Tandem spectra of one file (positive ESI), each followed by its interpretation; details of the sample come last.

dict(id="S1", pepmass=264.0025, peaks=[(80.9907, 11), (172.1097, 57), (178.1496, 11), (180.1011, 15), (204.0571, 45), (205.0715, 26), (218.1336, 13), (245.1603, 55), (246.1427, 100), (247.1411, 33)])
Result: Ion formula probably C4H12NO8P2+. RT 80.0 min.

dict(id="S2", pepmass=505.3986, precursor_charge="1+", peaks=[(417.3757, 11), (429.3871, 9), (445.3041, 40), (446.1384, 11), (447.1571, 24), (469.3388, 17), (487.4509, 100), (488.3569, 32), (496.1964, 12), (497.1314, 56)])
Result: Ion formula probably C30H53N2O4+. This scan alone may not settle the call. RT 80.4 min.

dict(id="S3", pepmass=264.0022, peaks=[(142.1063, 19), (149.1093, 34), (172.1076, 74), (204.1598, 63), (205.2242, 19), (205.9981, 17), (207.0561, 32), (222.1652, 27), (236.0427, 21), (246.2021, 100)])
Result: Reads as inorganic or metal-containing ion. This scan alone may not settle the call. RT 81.5 min.

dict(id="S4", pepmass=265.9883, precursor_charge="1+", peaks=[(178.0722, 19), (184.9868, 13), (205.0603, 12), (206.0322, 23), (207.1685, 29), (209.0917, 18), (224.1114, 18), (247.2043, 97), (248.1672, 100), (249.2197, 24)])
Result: Reads as inorganic or metal-containing ion. This scan alone may not settle the call. RT 82.0 min.

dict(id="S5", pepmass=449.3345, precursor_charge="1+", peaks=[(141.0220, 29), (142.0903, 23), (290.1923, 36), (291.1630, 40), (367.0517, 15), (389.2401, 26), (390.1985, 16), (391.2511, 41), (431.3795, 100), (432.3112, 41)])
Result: No formula scored well. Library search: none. RT 82.3 min.

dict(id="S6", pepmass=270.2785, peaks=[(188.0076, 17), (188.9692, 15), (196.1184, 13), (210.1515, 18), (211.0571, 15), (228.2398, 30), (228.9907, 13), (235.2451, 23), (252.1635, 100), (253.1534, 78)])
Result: Ion formula probably C17H36NO+. RT 83.8 min.

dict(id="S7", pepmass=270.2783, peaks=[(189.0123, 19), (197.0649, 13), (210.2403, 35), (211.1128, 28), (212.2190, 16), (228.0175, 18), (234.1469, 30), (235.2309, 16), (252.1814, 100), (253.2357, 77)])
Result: Ion formula probably C17H36NO+. RT 85.1 min.

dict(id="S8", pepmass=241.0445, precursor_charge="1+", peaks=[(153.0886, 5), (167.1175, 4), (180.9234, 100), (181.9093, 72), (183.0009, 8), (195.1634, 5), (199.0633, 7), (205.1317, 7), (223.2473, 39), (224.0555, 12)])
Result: Reads as inorganic or metal-containing ion. This scan alone may not settle the call. RT 89.3 min.

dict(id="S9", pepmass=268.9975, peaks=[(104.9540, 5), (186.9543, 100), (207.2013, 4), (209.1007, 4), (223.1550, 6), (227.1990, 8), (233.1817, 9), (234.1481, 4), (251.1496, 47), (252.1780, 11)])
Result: Probably not a sample metabolite as such: salt cluster ion, C6H9O6Na4+. This scan alone may not settle the call. RT 90.0 min.

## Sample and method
Organism or sample type: Homo sapiens
MS platform: LTQ Orbitrap Velos
Treatment: MERS-CoV expressing RFP infection
Material: Calu-3 2B4 cells
Time: 3 hours
Method: lipidomics, positive mode
Title: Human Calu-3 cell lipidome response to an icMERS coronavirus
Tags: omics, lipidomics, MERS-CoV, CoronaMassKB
